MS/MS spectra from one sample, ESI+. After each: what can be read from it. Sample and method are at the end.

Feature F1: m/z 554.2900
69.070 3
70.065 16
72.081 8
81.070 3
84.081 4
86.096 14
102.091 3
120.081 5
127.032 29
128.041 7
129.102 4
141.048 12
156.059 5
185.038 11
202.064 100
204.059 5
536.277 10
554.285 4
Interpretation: By mass alone: 120.081 C8H10N+, 86.096 C5H12N+, 72.081 C4H10N+, 70.065 C4H8N+. Possible markers: 70.065 (proline immonium). Formula candidates: C27H44N3O7S+ 0.11. RT = 196 s

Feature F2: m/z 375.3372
69.070 32 C5H9+
70.065 8 C4H8N+
72.081 100 C4H10N+
84.081 66 C5H10N+
86.096 4
138.127 3
140.143 98 C9H18N+
169.170 2
290.248 28 C19H32NO+ loss of C5H11N
375.337 33 precursor
Interpretation: C24H43N2O+; most likely C24H42N2O as [M+H]+. No structure assigned. RT = 192 s

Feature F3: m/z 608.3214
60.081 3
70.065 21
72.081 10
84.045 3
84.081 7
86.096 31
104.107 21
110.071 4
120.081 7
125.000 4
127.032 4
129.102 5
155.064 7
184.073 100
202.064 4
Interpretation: By mass alone: 129.102 C6H13N2O+, 120.081 C8H10N+, 104.107 C5H14NO+, 86.096 C5H12N+, 84.081 C5H10N+, 72.081 C4H10N+, 70.065 C4H8N+. Possible markers: 104.107 (choline), 70.065 (proline immonium). RT = 196 s

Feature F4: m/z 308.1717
69.070 4
70.065 5 C4H8N+
72.081 34 C4H10N+
73.084 7
79.055 3
84.081 26 C5H10N+
85.084 9
86.097 3
93.070 4
101.107 9 C5H13N2+
102.111 3
105.070 3
152.057 100 C5H6N5O+ loss of C9H16O2
153.040 3
190.072 7 C8H8N5O+ loss of C6H14O2
290.158 3
291.251 7
308.170 64 precursor
Interpretation: C14H22N5O3+; most likely C14H21N5O3 as [M+H]+. No structure assigned. A better scan would help confirm this. RT = 198 s.
Chance of each structure for C14H21N5O3 [M+H]+: 0.14 1,N2-Trans-4-hydroxy-2-nonenal-guanine, CCCCCC(O)C1CC(O)n2c(nc3nc[nH]c3c2=O)N1; 0.04 O=C(CCCCCCCCO)Nc1nc2[nH]cnc2c(=O)[nH]1 (in silico); 0.82 not listed

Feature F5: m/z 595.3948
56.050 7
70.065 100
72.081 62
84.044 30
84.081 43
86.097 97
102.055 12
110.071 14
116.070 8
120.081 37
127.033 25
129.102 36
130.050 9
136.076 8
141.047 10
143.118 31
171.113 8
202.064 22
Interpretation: By mass alone: 171.113 C8H15N2O2+, 143.118 C7H15N2O+, 136.076 C8H10NO+, 130.050 C5H8NO3+, 129.102 C6H13N2O+, 120.081 C8H10N+, 116.070 C5H10NO2+, 110.071 C5H8N3+, 102.055 C4H8NO2+, 86.097 C5H12N+, 84.081 C5H10N+, 84.044 C4H6NO+, 72.081 C4H10N+, 70.065 C4H8N+, 56.050 C3H6N+. Possible markers: 120.081 (phenylalanine immonium), 86.097 (leucine or isoleucine immonium), 84.081 (lysine or pipecolate immonium). Formula candidates: C32H55N2O8+ 0.40. RT = 197 s

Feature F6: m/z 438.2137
70.065 4 C4H8N+
84.081 5 C5H10N+
86.096 9 C5H12N+
130.065 7 C9H8N+
133.063 2
134.071 3
169.076 30 C11H9N2+
172.087 2
174.102 3
184.087 2
202.098 3
220.108 18 C11H14N3O2+
238.119 100 C11H16N3O3+
250.118 17 C12H16N3O3+ loss of C11H12N2O
277.129 25 C13H17N4O3+ loss of C10H11NO
389.161 5 C22H21N4O3+ loss of CH7NO
406.187 51 C22H24N5O3+ loss of CH4O
438.209 3 precursor
Interpretation: Tentative composition C23H28N5O4+. RT = 197 s

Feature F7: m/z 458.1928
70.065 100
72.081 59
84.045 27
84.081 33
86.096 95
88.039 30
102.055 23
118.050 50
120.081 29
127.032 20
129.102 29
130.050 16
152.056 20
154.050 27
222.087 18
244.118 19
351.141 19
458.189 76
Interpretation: By mass alone: 130.050 C5H8NO3+, 129.102 C6H13N2O+, 120.081 C8H10N+, 118.050 C4H8NO3+, 102.055 C4H8NO2+, 88.039 C3H6NO2+, 86.096 C5H12N+, 84.081 C5H10N+, 84.045 C4H6NO+, 72.081 C4H10N+, 70.065 C4H8N+. Possible markers: 120.081 (phenylalanine immonium), 86.096 (leucine or isoleucine immonium), 84.081 (lysine or pipecolate immonium). RT = 195 s

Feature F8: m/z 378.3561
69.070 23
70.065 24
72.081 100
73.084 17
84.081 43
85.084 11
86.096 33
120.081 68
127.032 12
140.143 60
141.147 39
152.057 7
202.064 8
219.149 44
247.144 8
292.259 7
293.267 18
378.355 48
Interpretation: By mass alone: 140.143 C9H18N+, 120.081 C8H10N+, 86.096 C5H12N+, 84.081 C5H10N+, 72.081 C4H10N+, 70.065 C4H8N+, 69.070 C5H9+. Possible markers: 120.081 (phenylalanine immonium), 84.081 (lysine or pipecolate immonium), 70.065 (proline immonium). RT = 194 s

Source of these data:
Source given for the study: environmental samples
Instrument: Q Exactive
Method: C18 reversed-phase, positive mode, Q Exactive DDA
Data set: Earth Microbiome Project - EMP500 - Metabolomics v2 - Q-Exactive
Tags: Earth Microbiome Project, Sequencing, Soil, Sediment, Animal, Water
